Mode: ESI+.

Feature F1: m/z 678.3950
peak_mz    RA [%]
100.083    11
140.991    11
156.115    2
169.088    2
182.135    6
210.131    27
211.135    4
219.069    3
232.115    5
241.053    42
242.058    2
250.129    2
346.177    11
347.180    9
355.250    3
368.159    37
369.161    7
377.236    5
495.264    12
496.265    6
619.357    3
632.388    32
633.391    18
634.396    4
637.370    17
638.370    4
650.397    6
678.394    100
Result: Precursor loses CO to 650.397, CH2O2 to 632.388. Retention 2.7 min.

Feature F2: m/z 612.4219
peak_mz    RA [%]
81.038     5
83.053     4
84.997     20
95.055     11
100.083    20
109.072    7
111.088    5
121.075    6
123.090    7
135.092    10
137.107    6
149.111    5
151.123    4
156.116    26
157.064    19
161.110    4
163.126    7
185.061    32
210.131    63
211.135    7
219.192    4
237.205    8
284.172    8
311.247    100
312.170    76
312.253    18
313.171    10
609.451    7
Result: By mass alone: 137.107 C8H13N2+, 135.092 C8H11N2+. Retention 7.1 min.

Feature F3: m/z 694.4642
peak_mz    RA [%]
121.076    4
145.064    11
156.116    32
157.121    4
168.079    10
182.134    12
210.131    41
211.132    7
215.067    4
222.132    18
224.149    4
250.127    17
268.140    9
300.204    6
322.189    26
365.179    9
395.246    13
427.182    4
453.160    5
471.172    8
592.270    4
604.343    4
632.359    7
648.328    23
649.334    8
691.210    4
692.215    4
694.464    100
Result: By mass alone: 121.076 C7H9N2+. Retention 3.4 min.

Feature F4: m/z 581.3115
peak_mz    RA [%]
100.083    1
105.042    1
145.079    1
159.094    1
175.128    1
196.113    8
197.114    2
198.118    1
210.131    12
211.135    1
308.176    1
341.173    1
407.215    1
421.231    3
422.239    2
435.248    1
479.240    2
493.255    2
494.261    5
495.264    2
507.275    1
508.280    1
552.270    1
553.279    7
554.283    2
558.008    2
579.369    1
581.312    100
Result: Tentative composition C35H41N4O4+. A better scan would help confirm this. Retention 3.8 min.

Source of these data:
Source: Moorena bouillonii
Mass spectrometer: impact HD
Sample metadata: material: cyanobacterial biomass; setting: Palmyra Atoll; shrimp association: shrimp; extract: dichloromethane-methanol (2:1); latitude and longitude as deposited: 5.90 N, 162.12 W
Dataset: Moorena bouillonii extracts
Keywords: Cyanobacterium, Moorena bouillonii
